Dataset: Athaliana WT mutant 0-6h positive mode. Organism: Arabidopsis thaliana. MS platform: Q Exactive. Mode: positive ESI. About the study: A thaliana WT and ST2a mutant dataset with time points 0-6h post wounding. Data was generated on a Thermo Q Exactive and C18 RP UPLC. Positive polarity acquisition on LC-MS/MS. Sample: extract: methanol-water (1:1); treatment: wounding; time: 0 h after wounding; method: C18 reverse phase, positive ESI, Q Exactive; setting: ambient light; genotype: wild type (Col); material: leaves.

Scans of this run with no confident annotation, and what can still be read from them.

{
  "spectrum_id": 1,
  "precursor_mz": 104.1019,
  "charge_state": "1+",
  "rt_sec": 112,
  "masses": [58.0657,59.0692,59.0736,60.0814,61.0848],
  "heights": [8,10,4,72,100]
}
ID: Unassigned.

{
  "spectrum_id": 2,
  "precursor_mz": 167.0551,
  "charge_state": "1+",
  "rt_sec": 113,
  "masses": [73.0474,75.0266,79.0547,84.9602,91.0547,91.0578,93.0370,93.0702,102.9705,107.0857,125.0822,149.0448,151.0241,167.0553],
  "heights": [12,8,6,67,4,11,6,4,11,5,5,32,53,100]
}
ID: Best ion formula, uncertain: C6H7N4O2+. The call may need more than this one scan.

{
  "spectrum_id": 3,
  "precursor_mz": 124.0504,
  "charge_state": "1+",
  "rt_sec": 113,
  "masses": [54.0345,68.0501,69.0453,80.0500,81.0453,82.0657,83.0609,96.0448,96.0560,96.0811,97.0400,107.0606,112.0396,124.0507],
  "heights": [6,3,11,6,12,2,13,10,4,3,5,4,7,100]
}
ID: Best ion formula, uncertain: C5H6N3O+. The call may need more than this one scan.

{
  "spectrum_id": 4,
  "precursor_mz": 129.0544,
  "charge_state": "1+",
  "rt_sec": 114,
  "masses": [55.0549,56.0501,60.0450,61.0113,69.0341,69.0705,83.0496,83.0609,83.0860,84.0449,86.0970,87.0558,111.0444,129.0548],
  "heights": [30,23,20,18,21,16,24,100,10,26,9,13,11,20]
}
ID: Likely formula C6H8O3 ([M+H]+, ion C6H9O3+). Much of the strong signal is not assigned to this ion.

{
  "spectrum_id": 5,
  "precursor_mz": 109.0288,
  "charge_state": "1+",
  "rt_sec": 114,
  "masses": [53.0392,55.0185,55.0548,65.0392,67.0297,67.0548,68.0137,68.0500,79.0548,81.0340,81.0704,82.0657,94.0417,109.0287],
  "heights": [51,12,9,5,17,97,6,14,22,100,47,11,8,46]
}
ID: Losses from the precursor: CO to 81.0340. Fragments with one fitting formula: 81.0340 C5H5O+, 68.0137 C3H2NO+, 67.0297 C3H3N2+, 55.0185 C3H3O+, 53.0392 C4H5+.

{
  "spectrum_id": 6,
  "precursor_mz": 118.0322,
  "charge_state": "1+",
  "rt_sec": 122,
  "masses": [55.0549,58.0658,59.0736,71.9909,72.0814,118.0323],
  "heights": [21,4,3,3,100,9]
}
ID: Fragments with one fitting formula: 55.0549 C4H7+.

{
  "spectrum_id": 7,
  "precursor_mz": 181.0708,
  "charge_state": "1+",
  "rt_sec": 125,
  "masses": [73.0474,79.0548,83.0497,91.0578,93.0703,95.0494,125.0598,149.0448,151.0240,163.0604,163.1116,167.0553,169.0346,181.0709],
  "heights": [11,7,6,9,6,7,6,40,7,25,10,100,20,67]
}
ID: Likely siloxane background ion.

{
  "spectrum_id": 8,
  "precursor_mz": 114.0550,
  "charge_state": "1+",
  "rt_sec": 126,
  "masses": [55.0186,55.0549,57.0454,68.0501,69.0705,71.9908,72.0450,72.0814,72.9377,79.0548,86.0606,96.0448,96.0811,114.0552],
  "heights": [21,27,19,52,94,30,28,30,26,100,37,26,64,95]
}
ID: Likely formula C5H7NO2 ([M+H]+, ion C5H8NO2+).
